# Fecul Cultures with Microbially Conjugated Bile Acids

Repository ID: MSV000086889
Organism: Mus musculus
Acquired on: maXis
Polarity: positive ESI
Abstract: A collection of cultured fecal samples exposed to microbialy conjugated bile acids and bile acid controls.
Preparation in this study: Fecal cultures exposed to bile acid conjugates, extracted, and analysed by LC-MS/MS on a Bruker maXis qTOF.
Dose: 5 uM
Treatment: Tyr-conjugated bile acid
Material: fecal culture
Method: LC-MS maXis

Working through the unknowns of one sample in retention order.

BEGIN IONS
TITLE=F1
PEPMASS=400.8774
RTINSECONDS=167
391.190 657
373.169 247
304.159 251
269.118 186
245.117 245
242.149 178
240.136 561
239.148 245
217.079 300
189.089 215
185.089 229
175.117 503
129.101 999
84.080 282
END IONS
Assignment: Low-mass fragments fit 84.080 C5H10N+.

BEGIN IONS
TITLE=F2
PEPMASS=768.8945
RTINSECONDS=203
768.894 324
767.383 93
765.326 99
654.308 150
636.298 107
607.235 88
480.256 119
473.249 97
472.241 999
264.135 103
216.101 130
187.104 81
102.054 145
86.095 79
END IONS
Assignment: Low-mass fragments fit 102.054 C4H8NO2+, 86.095 C5H12N+.

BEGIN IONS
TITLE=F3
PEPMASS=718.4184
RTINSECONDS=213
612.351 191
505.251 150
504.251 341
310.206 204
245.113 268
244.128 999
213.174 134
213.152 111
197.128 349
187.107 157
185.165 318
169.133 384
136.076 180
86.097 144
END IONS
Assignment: Low-mass fragments fit 169.133 C9H17N2O+, 86.097 C5H12N+.

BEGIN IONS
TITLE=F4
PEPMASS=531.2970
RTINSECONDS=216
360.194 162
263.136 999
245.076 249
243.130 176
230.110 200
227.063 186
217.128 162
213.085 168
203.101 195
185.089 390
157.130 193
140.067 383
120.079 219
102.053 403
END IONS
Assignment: Low-mass fragments fit 102.053 C4H8NO2+.

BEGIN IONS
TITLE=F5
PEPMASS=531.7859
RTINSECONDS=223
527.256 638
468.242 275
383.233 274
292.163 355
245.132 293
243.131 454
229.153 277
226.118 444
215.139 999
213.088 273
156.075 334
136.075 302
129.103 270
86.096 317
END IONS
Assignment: Low-mass fragments fit 86.096 C5H12N+.

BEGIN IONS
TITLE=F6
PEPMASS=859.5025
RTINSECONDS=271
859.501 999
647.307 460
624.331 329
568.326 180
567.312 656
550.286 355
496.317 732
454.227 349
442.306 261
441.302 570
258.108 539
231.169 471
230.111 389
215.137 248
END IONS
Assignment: Not annotated.

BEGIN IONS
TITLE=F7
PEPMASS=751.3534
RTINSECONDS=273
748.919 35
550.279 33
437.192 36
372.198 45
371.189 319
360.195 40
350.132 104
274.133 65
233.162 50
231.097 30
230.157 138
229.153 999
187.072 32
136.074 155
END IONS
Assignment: No annotation.

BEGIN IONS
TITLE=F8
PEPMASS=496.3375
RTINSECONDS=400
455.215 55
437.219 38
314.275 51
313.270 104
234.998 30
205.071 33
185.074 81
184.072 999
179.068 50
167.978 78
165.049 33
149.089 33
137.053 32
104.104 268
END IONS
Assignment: Composition C24H51NO7P+; not identified further. Class: Glycerophospholipids. This scan alone may not settle the call.
Annotated peaks: 179.068: C10H11O3+; 313.270: C19H37O3+ loss of C5H14NO4P
